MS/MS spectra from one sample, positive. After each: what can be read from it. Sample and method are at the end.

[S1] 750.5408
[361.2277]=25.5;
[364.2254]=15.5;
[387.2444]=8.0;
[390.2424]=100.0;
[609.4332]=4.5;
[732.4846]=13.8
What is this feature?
Likely the lipid PE 38:4 (C43H78NO8P, [M+H-H2O]+). RT 20.3 min.
Peak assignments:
390.2424 = C26H32NO2+

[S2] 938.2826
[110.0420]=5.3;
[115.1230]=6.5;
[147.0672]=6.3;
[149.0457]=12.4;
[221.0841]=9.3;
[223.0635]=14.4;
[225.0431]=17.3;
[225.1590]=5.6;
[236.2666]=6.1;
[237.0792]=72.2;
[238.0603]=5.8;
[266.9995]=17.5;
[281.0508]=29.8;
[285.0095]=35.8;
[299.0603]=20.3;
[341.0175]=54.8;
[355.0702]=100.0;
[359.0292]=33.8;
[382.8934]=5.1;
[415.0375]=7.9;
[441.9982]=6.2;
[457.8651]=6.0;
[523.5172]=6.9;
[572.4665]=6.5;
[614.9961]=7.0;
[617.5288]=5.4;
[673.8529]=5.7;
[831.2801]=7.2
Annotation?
By mass alone: 149.0457 C6H5N4O+, 115.1230 C6H15N2+. RT 20.3 min.

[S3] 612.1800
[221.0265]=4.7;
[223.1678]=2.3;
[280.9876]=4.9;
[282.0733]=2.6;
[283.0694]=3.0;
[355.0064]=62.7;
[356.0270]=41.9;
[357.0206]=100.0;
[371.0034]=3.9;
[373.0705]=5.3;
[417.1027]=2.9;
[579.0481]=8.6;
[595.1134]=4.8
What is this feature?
Likely siloxane background ion. A better scan would help confirm this. RT 20.3 min.

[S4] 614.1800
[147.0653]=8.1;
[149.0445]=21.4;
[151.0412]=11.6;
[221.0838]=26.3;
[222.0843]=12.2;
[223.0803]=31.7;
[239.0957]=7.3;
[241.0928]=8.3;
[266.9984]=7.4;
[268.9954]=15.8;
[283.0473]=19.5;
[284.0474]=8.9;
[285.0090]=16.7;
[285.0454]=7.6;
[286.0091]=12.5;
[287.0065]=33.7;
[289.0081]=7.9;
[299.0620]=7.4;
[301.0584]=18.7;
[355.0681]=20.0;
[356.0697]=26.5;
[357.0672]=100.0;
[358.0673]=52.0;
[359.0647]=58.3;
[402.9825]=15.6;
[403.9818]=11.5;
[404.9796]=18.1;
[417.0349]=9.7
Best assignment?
By mass alone: 149.0445 C5H9O5+, 147.0653 C6H11O4+. RT 20.4 min.

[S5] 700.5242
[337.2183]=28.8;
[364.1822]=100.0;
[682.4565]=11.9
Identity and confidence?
Tentative composition C39H75NO7P+. A better scan would help confirm this. RT 20.5 min.

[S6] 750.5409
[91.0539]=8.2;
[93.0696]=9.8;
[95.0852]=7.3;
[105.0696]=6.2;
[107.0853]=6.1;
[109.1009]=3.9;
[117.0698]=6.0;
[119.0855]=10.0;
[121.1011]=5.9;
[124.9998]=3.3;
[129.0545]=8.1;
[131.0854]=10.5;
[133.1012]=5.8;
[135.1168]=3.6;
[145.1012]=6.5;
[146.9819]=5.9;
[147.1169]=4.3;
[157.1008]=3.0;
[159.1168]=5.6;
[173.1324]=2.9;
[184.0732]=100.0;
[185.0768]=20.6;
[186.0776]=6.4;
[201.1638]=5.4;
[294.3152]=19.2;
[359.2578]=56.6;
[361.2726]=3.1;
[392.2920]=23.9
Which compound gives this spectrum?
Tentative composition C43H77NO7P+. Class: Glycerophospholipids. RT 20.8 min.
Peak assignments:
91.0539 = C7H7+
93.0696 = C7H9+
95.0852 = C7H11+
105.0696 = C8H9+
107.0853 = C8H11+
117.0698 = C9H9+
119.0855 = C9H11+
121.1011 = C9H13+
129.0545 = C6H9O3+
131.0854 = C10H11+
133.1012 = C10H13+
145.1012 = C11H13+
147.1169 = C11H15+
159.1168 = C12H15+
184.0732 = C5H15NO4P+
201.1638 = C15H21+
294.3152 = C20H40N+
359.2578 = C23H35O3+
392.2920 = C20H43NO4P+

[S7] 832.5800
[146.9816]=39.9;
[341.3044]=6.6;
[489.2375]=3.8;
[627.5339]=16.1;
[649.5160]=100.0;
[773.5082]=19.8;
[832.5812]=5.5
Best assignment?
Tentatively the lipid PC 38:4 (C46H84NO8P, [M+Na]+). RT 20.8 min.
Peak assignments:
146.9816 = C2H5NaO4P+
341.3044 = C21H41O3+
773.5082 = C43H75NaO8P+ (C3H9N lost)
832.5812 = precursor

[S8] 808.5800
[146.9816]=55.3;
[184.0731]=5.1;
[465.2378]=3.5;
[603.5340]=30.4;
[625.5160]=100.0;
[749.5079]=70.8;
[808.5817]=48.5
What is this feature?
Tentative composition C44H84NNaO8P+. RT 20.9 min.
Peak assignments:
146.9816 = C2H5NaO4P+
749.5079 = C41H75NaO8P+ (C3H9N lost)
808.5817 = precursor

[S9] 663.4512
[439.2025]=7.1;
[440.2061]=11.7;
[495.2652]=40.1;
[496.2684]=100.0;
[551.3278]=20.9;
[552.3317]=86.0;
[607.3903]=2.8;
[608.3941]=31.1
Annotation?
Likely Tris(2,4-di-tert-butylphenyl)phosphate, CC(C)(C)c1ccc(OP(=O)(Oc2ccc(C(C)(C)C)cc2C(C)(C)C)Oc2ccc(C(C)(C)C)cc2C(C)(C)C)c(C(C)(C)C)c1 (C42H63O4P, [M+H]+). RT 21.1 min.

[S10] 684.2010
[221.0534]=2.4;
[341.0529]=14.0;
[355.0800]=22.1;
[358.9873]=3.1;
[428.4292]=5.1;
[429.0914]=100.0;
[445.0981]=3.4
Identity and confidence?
Likely siloxane background ion. RT 21.6 min.

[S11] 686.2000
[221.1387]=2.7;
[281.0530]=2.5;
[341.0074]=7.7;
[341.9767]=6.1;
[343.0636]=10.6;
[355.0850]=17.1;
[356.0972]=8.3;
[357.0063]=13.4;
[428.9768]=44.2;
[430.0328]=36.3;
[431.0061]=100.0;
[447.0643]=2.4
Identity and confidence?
Likely siloxane background ion. A better scan would help confirm this. RT 21.6 min.

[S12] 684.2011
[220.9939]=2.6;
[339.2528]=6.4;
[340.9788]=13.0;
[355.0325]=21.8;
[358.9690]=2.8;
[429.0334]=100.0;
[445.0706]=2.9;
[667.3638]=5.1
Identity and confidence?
Likely siloxane background ion. A better scan would help confirm this. RT 21.8 min.

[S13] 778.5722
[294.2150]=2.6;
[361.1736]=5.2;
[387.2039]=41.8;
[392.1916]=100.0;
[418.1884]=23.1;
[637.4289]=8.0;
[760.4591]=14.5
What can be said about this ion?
Ion formula C45H81NO7P+; adduct and structure open. A better scan would help confirm this. RT 21.9 min.

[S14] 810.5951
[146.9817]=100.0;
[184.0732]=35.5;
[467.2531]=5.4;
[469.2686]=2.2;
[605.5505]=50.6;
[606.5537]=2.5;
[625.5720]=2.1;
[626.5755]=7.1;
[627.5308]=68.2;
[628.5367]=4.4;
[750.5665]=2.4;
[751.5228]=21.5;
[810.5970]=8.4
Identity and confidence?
Ion formula C44H86NNaO8P+; adduct and structure open. A better scan would help confirm this. RT 22.0 min.
Peak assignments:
146.9817 = C2H5NaO4P+
467.2531 = C23H41NaO6P+
605.5505 = C39H73O4+
627.5308 = C39H72NaO4+
751.5228 = C41H77NaO8P+ (C3H9N lost)
810.5970 = precursor

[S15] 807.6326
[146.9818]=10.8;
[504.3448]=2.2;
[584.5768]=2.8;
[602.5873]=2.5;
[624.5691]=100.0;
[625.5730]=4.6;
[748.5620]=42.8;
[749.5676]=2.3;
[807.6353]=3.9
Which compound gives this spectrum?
Tentatively the lipid SM 40:2;O2 (C45H89N2O6P, [M+Na]+). RT 22.0 min.
Peak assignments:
146.9818 = C2H5NaO4P+
748.5620 = C42H80NNaO6P+ (C3H9N lost)
807.6353 = precursor

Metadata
Sample origin: Homo sapiens
Mass spectrometer: LTQ Velos ETD
Material: blood plasma
Clinical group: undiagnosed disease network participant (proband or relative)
Method: LC-MS/MS lipidomics, positive mode
Project: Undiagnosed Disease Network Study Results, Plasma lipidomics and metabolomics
